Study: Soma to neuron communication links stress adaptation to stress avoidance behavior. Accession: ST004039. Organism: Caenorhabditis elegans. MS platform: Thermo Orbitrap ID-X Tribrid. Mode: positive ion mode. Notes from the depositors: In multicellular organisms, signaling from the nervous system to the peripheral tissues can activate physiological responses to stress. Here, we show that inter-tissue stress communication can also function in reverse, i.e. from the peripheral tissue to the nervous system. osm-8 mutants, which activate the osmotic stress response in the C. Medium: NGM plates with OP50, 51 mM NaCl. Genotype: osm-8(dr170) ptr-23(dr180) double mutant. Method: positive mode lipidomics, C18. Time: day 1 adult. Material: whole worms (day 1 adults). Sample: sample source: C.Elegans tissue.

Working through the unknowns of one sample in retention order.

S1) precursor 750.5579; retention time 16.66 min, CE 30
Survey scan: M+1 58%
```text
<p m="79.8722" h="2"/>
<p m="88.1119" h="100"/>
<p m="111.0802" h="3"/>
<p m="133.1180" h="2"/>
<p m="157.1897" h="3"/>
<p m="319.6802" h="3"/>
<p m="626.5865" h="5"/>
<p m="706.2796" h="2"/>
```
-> Fragments with one fitting formula: 88.1119 C5H14N+. Candidate ion formulas, none certain: C47H77NO4P+ (score 0.11, explains 64%).

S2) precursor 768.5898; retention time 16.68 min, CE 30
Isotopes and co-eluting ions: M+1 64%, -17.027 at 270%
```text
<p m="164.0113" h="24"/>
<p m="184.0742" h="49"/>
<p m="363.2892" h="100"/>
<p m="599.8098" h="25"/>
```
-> The ion is C44H83NO7P+.
Peak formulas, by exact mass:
  164.0113 C4H7NO4P+
  363.2892 C23H39O3+

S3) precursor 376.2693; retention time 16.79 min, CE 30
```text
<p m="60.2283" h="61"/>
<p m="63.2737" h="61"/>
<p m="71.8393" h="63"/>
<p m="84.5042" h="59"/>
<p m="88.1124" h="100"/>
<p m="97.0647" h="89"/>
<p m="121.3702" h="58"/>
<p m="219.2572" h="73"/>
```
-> Tentative composition C19H38NO6+. Some main peaks are unassigned, so the spectrum may be mixed. The spectrum may be mixed.

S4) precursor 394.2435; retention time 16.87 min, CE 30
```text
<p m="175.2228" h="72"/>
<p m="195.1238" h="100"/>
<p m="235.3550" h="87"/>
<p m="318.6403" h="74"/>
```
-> Tentative composition C18H36NO8+. Another ion of the same compound would help confirm this. Some main peaks are unassigned, so the spectrum may be mixed. The spectrum may be mixed.

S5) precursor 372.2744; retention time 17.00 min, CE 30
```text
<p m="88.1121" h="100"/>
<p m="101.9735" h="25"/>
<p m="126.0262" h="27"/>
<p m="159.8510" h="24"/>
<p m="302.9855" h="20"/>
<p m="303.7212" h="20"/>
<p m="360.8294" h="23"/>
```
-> Tentative composition C20H38NO5+. Some main peaks are unassigned, so the spectrum may be mixed. The spectrum may be mixed.

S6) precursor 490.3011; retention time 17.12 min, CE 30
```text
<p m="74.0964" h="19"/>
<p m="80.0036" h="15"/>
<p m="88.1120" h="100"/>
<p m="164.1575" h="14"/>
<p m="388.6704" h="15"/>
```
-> Fragments with one fitting formula: 88.1120 C5H14N+, 74.0964 C4H12N+. Candidate ion formulas, none certain: C24H44NO9+ (score 0.36, explains 55%). The spectrum may be mixed.

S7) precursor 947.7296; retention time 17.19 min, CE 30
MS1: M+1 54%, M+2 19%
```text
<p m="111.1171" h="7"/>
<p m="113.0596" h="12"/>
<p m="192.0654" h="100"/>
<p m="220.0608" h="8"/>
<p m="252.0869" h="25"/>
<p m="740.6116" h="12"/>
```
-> Fragments with one fitting formula: 113.0596 C6H9O2+, 111.1171 C8H15+.

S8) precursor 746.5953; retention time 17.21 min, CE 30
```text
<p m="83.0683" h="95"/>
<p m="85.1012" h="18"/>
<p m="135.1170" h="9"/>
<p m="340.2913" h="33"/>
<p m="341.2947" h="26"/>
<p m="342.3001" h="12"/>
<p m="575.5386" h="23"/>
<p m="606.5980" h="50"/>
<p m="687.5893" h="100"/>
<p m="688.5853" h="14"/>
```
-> Fragments with one fitting formula: 135.1170 C10H15+, 85.1012 C6H13+.

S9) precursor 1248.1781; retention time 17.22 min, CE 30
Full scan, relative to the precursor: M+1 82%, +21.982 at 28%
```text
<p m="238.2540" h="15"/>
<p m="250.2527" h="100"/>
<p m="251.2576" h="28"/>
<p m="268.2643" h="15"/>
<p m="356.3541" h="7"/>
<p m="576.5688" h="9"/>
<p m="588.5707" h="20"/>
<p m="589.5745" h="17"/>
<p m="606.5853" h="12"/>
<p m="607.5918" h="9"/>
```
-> The ion is C78H155N2O8+.

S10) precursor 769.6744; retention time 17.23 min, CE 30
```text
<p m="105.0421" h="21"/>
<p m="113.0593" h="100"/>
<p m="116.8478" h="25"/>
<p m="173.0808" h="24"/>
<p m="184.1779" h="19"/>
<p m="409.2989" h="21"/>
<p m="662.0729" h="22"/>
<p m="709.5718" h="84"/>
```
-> Fragments with one fitting formula: 173.0808 C8H13O4+, 113.0593 C6H9O2+.

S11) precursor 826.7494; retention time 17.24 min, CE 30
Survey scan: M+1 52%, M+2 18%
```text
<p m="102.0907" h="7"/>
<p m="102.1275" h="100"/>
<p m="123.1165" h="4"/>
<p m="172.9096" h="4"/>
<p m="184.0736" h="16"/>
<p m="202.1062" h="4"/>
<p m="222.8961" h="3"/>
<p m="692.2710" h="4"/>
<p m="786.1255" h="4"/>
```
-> Fragments with one fitting formula: 102.1275 C6H16N+, 102.0907 C5H12NO+.

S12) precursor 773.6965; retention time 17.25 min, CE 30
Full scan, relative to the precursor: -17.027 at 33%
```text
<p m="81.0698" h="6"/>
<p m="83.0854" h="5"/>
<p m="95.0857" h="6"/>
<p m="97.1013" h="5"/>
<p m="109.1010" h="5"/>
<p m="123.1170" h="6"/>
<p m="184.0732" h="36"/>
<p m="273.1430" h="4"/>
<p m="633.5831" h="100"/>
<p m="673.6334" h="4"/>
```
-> Fragments with one fitting formula: 123.1170 C9H15+, 95.0857 C7H11+, 81.0698 C6H9+.

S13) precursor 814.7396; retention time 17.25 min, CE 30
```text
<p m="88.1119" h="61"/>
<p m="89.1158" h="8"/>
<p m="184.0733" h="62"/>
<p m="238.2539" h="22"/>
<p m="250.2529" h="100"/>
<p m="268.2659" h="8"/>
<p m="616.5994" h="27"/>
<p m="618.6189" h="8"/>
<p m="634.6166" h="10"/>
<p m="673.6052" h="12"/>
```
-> Fragments with one fitting formula: 88.1119 C5H14N+. The spectrum may be mixed.

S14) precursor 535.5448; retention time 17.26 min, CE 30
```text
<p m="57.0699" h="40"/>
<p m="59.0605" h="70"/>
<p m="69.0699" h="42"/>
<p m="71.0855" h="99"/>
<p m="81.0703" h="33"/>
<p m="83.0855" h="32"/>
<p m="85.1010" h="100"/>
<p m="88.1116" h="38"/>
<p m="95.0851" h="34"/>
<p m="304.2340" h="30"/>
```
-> Tentative composition C36H71O2+. The spectrum may be mixed.
Peak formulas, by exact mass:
  57.0699 C4H9+
  69.0699 C5H9+
  71.0855 C5H11+
  81.0703 C6H9+
  83.0855 C6H11+
  85.1010 C6H13+
  95.0851 C7H11+

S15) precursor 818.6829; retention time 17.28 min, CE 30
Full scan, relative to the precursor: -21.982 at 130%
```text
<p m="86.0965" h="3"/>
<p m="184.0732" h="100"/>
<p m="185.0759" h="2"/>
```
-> Likely the lipid PC O-38:2 (C46H90NO7P, [M+NH4]+). The selected precursor is its M+1 isotope peak.
